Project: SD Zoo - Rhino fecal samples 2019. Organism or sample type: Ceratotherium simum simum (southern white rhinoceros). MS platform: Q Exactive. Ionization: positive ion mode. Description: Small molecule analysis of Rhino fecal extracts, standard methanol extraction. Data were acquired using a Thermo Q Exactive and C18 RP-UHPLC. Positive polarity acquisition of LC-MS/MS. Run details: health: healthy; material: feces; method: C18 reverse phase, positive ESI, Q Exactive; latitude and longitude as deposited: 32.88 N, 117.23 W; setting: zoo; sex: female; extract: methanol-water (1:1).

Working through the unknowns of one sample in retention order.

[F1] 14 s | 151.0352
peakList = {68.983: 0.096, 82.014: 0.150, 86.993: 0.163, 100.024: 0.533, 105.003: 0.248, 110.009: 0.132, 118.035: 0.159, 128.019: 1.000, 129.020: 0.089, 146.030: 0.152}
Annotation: Reads as magnesium adduct ion (MgC5H7N2O2+).

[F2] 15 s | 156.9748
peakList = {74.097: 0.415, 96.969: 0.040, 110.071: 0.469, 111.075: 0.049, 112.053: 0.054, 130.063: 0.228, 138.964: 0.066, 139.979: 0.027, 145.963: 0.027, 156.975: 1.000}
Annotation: Precursor loses H2O to 138.964. No formula scored well. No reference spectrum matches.

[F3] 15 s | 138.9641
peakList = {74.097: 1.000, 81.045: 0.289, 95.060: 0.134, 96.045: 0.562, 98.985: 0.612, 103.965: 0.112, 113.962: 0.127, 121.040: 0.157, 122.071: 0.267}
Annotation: No formula scored well. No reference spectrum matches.

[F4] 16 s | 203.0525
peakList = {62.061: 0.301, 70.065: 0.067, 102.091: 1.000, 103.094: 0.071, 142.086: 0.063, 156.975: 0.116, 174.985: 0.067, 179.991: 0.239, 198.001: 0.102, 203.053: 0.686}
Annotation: Ion formula probably C6H12NaO6+.

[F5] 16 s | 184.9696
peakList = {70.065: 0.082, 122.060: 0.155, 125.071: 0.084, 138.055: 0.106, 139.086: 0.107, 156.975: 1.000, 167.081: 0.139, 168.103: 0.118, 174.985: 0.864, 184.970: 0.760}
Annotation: Likely inorganic or metal-containing ion. This scan alone may not settle the call.

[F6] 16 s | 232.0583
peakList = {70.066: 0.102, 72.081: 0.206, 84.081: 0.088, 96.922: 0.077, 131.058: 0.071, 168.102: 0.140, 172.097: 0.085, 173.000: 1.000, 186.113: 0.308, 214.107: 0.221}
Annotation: Ion formula probably C7H15KNO5+. This ion alone may not settle the call. Some main peaks are unassigned, so the spectrum may be mixed.

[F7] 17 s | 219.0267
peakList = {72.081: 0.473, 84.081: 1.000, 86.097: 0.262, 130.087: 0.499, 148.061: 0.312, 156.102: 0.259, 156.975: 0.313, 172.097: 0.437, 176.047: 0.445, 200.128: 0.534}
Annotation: No formula scored well. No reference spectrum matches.

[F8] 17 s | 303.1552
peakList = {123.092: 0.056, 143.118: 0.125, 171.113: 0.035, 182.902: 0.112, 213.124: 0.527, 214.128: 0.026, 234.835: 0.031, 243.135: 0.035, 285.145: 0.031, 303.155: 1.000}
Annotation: Composition C13H23N2O6+; not identified further. This scan alone may not settle the call.
Assigned peaks: m/z 303.155 C13H23N2O6+ precursor; m/z 285.145 C13H21N2O5+ (H2O lost); m/z 243.135 C11H19N2O4+ (C2H4O2 lost); m/z 213.124 C10H17N2O3+ (C3H6O3 lost); m/z 171.113 C8H15N2O2+ (C5H8O4 lost); m/z 143.118 C7H15N2O+ (C6H8O5 lost); m/z 123.092 C7H11N2+ (C6H12O6 lost)

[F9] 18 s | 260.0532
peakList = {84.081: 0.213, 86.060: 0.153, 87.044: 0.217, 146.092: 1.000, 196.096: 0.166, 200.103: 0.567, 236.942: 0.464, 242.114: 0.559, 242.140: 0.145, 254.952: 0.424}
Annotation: Ion formula probably C6H15NO8P+. The call may need more than this one scan.

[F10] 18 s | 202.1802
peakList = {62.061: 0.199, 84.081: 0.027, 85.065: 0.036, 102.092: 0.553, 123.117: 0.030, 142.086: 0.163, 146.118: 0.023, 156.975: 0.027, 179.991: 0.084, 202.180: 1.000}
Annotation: Likely 4-Hydroxy-1-(2-hydroxyethyl)-2,2,6,6-tetramethylpiperidine, CC1(C)CC(O)CC(C)(C)N1CCO or a close isomer (C11H23NO2, [M+H]+).
Assigned peaks: m/z 202.180 C11H24NO2+ precursor; m/z 146.118 C7H16NO2+ (C4H8 lost); m/z 123.117 C9H15+ (C2H9NO2 lost); m/z 102.092 C5H12NO+ (C6H12O lost); m/z 85.065 C5H9O+ (C6H15NO lost); m/z 84.081 C5H10N+ (C6H14O2 lost); m/z 62.061 C2H8NO+ (C9H16O lost)
Chance of each structure for C11H23NO2 [M+H]+: 4-Hydroxy-1-(2-hydroxyethyl)-2,2,6,6-tetramethylpiperidine, CC1(C)CC(O)CC(C)(C)N1CCO: 0.44; 1-(2-hydroxyethyl)-2,2,5,5-tetramethylpiperidin-4-ol, CC1(C)CN(CCO)C(C)(C)CC1O: 0.07; 2,2-diethyl-1-hydroxy-6,6-dimethylpiperidin-4-ol, CCC1(CC)CC(O)CC(C)(C)N1O: 0.03; 1-hydroxy-2,2,6-trimethyl-6-propylpiperidin-4-ol, CCCC1(C)CC(O)CC(C)(C)N1O: 0.03; something else: 0.43

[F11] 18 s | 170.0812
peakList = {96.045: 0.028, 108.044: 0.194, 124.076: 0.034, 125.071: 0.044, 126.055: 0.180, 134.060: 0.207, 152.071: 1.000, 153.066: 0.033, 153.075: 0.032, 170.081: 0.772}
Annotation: [M+H]+ of C8H11NO3, probably pyridoxine, Cc1ncc(CO)c(CO)c1O. Class: Pyridines and derivatives.
Assigned peaks: m/z 170.081 C8H12NO3+ precursor; m/z 152.071 C8H10NO2+ (H2O lost); m/z 134.060 C8H8NO+ (2 H2O lost); m/z 126.055 C6H8NO2+ (C2H4O lost); m/z 108.044 C6H6NO+ (C2H6O2 lost)
Chance of each structure for C8H11NO3 [M+H]+: pyridoxine, Cc1ncc(CO)c(CO)c1O: 0.79; something else: 0.21

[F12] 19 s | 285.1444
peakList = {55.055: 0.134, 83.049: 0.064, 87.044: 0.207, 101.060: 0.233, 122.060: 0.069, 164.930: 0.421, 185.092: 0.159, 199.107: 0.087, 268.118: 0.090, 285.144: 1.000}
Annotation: Ion formula probably C13H21N2O5+. This scan alone may not settle the call.
Assigned peaks: m/z 285.144 C13H21N2O5+ precursor; m/z 268.118 C13H18NO5+ (NH3 lost); m/z 199.107 C9H15N2O3+ (C4H6O2 lost); m/z 185.092 C8H13N2O3+ (C5H8O2 lost); m/z 122.060 C7H8NO+ (C6H13NO4 lost); m/z 101.060 C5H9O2+ (C8H12N2O3 lost); m/z 87.044 C4H7O2+ (C9H14N2O3 lost); m/z 83.049 C5H7O+; m/z 55.055 C4H7+

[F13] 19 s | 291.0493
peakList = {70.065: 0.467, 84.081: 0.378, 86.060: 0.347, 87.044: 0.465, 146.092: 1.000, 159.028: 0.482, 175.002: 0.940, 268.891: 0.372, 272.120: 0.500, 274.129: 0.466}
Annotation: Ion formula probably C10H12KN4O4+.

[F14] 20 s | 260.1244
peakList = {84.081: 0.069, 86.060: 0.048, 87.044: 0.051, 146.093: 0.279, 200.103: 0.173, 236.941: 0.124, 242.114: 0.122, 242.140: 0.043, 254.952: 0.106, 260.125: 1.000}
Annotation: C10H18N3O5+; most likely C10H17N3O5 as [M+H]+. No structure assigned. Class: Carboxylic acids and derivatives. This scan alone may not settle the call.
Assigned peaks: m/z 260.125 C10H18N3O5+ precursor; m/z 242.114 C10H16N3O4+ (H2O lost); m/z 200.103 C8H14N3O3+ (C2H4O2 lost); m/z 146.093 C5H12N3O2+ (C5H6O3 lost); m/z 87.044 C4H7O2+ (C6H11N3O3 lost); m/z 86.060 C4H8NO+ (C6H10N2O4 lost); m/z 84.081 C5H10N+ (C5H8N2O5 lost)

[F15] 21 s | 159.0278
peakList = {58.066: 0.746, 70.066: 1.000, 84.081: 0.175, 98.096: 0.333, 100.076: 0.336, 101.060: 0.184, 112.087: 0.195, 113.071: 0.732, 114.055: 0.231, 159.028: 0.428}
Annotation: Composition C5H4N4NaO+; not identified further. This ion alone may not settle the call.
